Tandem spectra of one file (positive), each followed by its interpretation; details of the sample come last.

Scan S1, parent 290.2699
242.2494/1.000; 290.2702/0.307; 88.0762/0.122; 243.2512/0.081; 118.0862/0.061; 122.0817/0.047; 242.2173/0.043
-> C16H36NO3+; most likely C16H35NO3 as [M+H]+. No structure assigned. Class: Organonitrogen compounds. Estimated probability 0.81. Retention 321 s.
Peaks: 88.0762: C4H10NO+; 118.0862: C5H12NO2+; 122.0817: C4H12NO3+; 242.2494: C15H32NO+ (CH4O2 lost); 290.2702: C16H36NO3+ (precursor)
Structure candidates for C16H35NO3 [M+H]+, most likely first: N,N-bis(2-hydroxyethyl)dodecan-1-amine oxide, CCCCCCCCCCCC[N+]([O-])(CCO)CCO 46%; other 54%

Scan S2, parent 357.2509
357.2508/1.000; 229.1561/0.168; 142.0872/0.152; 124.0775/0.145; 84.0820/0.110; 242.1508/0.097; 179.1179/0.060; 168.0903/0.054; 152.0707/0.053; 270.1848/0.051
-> Small ions: 124.0775 C7H10NO+, 84.0820 C5H10N+. Retention 14 s.

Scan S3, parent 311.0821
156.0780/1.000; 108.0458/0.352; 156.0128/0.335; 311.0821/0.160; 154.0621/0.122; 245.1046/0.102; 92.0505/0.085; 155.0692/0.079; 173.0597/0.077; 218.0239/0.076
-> [M+H]+ of C12H14N4O4S, probably Sulfadimethoxine, COc1cc(NS(=O)(=O)c2ccc(N)cc2)nc(OC)n1. Class: Benzene and substituted derivatives. Estimated probability 0.79. Retention 230 s.
Peaks: 92.0505: C6H6N+ (piece *c1ccc(N)cc1); 108.0458: C6H6NO+; 154.0621: C6H8N3O2+ (piece *Nc1cc(OC)nc(OC)n1); 156.0128: C6H6NO2S+ (piece *S(=O)(=O)c1ccc(N)cc1); 156.0780: C6H10N3O2+ (piece *Nc1cc(OC)nc(OC)n1); 218.0239: C6H8N3O4S+ (piece *S(=O)(=O)Nc1cc(OC)nc(OC)n1); 245.1046: C12H13N4O2+ (H2O2S lost); 311.0821: C12H15N4O4S+ (precursor)
Structure candidates for C12H14N4O4S [M+H]+, most likely first: Sulfadimethoxine, COc1cc(NS(=O)(=O)c2ccc(N)cc2)nc(OC)n1 79%; sulphamoprine, COc1cc(OC)nc(NS(=O)(=O)c2ccc(N)cc2)n1 9%; Sulfadoxine, COc1ncnc(NS(=O)(=O)c2ccc(N)cc2)c1OC 5%; other 7%

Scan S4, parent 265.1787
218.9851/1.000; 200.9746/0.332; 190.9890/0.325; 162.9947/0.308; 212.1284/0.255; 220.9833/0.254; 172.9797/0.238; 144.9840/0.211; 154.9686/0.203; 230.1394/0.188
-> Tentative composition C11H25N2O5+. A better scan would help confirm this. Some main peaks are unassigned, so the spectrum may be mixed. Retention 12 s.

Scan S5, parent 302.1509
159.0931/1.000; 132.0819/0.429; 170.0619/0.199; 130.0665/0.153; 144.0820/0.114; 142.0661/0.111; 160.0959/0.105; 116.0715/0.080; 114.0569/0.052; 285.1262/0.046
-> Likely trp-pro, NC(Cc1c[nH]c2ccccc12)C(=O)N1CCCC1C(=O)O or a close isomer (C16H19N3O3, [M+H]+). Class: Carboxylic acids and derivatives. Estimated probability 0.85. Retention 168 s.
Peaks: 116.0715: C5H10NO2+; 130.0665: C9H8N+; 132.0819: C9H10N+; 142.0661: C10H8N+; 144.0820: C10H10N+; 159.0931: C10H11N2+; 170.0619: C11H8NO+; 285.1262: C16H17N2O3+ (NH3 lost)
Structure candidates for C16H19N3O3 [M+H]+, most likely first: trp-pro, NC(Cc1c[nH]c2ccccc12)C(=O)N1CCCC1C(=O)O 85%; other 15%

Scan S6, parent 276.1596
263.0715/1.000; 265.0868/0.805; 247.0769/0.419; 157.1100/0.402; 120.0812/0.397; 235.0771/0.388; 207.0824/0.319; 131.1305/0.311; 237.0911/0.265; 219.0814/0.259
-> Small ions: 131.1305 C5H15N4+, 120.0812 C8H10N+. Retention 180 s.

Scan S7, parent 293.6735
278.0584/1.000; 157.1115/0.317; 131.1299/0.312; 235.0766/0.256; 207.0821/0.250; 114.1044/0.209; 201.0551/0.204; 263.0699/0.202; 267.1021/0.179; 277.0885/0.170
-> Unknown. Retention 181 s.

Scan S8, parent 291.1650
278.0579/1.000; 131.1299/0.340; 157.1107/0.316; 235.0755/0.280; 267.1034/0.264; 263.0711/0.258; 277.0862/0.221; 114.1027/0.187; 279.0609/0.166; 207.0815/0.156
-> Small ions: 131.1299 C5H15N4+, 114.1027 C5H12N3+. Retention 180 s.

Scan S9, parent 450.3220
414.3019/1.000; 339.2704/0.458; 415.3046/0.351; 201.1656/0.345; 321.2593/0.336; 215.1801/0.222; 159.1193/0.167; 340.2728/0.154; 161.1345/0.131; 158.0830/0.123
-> [M+H]+ of C26H43NO5, probably Glycoursodeoxycholic acid, CC(CCC(=O)NCC(=O)O)C1CCC2C3C(O)CC4CC(O)CCC4(C)C3CCC12C. Class: Steroids and steroid derivatives. Estimated probability 0.82. Retention 317 s.
Peaks: 158.0830: C7H12NO3+ (piece *C(C)CCC(=O)NCC(=O)O); 161.1345: C12H17+; 201.1656: C15H21+; 215.1801: C16H23+; 321.2593: C24H33+; 339.2704: C24H35O+; 414.3019: C26H40NO3+ (2 H2O lost)
Structure candidates for C26H43NO5 [M+H]+, most likely first: Glycoursodeoxycholic acid, CC(CCC(=O)NCC(=O)O)C1CCC2C3C(O)CC4CC(O)CCC4(C)C3CCC12C 82%; glycodeoxycholic acid, CC(CCC(=O)NCC(=O)O)C1CCC2C3CCC4CC(O)CCC4(C)C3CC(O)C12C 3%; other 15%

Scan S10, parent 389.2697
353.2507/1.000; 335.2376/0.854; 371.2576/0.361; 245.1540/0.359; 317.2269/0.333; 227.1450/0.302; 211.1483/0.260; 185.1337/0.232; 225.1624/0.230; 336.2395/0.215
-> Likely CC(CCC(=O)O)C1CCC2C3C(O)C(O)C4CC(O)CCC4(C)C3CC(O)C12C or a close isomer (C24H40O6, [M+H-2H2O]+). Class: Steroids and steroid derivatives. Estimated probability 0.79. Retention 291 s.
Peaks: 185.1337: C14H17+; 211.1483: C16H19+; 227.1450: C16H19O+; 245.1540: C16H21O2+; 317.2269: C24H29+ (H8O4 lost); 335.2376: C24H31O+ (3 H2O lost); 353.2507: C24H33O2+ (2 H2O lost)
Structure candidates, most likely first: 3beta,7alpha,12alpha-Trihydroxychol-5-en-24-oic Acid, CC(CCC(=O)O)C1CCC2C3C(O)C=C4CC(O)CCC4(C)C3CC(O)C12C as [M+H-H2O]+ 11%; CC(CCC(=O)O)C1CCC2C3C(O)C(O)C4CC(O)CCC4(C)C3CC(O)C12C as [M+H-2H2O]+ 5%; CC(CCC(=O)O)C1CCC2C3C(=O)C(O)C4CC(O)CCC4(C)C3CCC12C as [M+H-H2O]+ 4%; other 80%

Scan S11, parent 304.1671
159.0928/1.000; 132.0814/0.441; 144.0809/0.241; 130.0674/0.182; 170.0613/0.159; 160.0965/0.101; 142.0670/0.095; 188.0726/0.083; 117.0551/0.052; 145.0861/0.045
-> Likely tryptophylvaline, CC(C)C(NC(=O)C(N)Cc1c[nH]c2ccccc12)C(=O)O or a close isomer (C16H21N3O3, [M+H]+). Class: Carboxylic acids and derivatives. Estimated probability 0.72. Retention 154 s.
Peaks: 117.0551: C5H9O3+; 132.0814: C9H10N+; 142.0670: C10H8N+; 144.0809: C10H10N+; 159.0928: C10H11N2+; 170.0613: C11H8NO+; 188.0726: C11H10NO2+
Structure candidates for C16H21N3O3 [M+H]+, most likely first: tryptophylvaline, CC(C)C(NC(=O)C(N)Cc1c[nH]c2ccccc12)C(=O)O 72%; other 28%

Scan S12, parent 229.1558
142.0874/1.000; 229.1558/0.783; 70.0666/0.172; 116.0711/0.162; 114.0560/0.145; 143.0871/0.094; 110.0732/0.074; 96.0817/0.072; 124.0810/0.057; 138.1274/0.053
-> [M]+ of C11H21N2O3; best candidate, uncertain: Tmap, CC(C(=O)N1CCCC1C(=O)[O-])[N+](C)(C)C. Estimated probability 0.67. Retention 23 s.
Peaks: 70.0666: C4H8N+; 96.0817: C6H10N+; 114.0560: C5H8NO2+; 116.0711: C5H10NO2+; 142.0874: C7H12NO2+ (C4H9NO lost); 229.1558: C11H21N2O3+ (precursor)
Structure candidates, most likely first: Tmap, CC(C(=O)N1CCCC1C(=O)[O-])[N+](C)(C)C as [M]+ 67%; C[N+](C)(C)CCC(=O)N1CCCC1C(=O)O as [M]+ (in silico) 3%; other 30%

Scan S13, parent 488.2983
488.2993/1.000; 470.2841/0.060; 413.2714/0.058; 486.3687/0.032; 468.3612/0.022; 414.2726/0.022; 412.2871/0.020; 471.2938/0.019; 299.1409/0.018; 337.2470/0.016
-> Ion formula C26H43NNaO6+; adduct and structure open. A better scan would help confirm this. Retention 286 s.

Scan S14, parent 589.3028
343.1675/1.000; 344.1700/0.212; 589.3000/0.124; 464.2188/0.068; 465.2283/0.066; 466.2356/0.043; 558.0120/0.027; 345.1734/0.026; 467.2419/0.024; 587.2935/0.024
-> [M+H]+ of C33H40N4O6; best candidate, uncertain: C=CC1=C(C)C(CC2=NC(=Cc3[nH]c(CC4NC(=O)C(C)=C4CC)c(C)c3CCC(=O)O)C(CCC(=O)O)=C2C)NC1=O. Class: Tetrapyrroles and derivatives. Estimated probability 0.59. Retention 249 s.
Peaks: 343.1675: C19H23N2O4+; 464.2188: C26H30N3O5+; 465.2283: C28H33O6+; 466.2356: C26H32N3O5+
Structure candidates for C33H40N4O6 [M+H]+, most likely first: C=CC1=C(C)C(CC2=NC(=Cc3[nH]c(CC4NC(=O)C(C)=C4CC)c(C)c3CCC(=O)O)C(CCC(=O)O)=C2C)NC1=O 59%; other 41%

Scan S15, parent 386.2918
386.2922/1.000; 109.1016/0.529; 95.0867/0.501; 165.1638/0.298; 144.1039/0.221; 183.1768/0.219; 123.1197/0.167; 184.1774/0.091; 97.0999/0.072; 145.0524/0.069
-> C21H40NO5+; most likely C21H39NO5 as [M+H]+. No structure assigned. Estimated probability 0.84. Retention 325 s.
Peaks: 95.0867: C7H11+; 109.1016: C8H13+; 144.1039: C7H14NO2+; 145.0524: C9H7NO+•; 165.1638: C12H21+; 183.1768: C12H23O+; 386.2922: C21H40NO5+ (precursor)

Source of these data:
Source: Homo sapiens
Instrument: impact
Clinical group: Crohn's disease
Treatment: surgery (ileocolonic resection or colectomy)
Material: feces
Data set: SEED Grants - IBD Fecal
MassIVE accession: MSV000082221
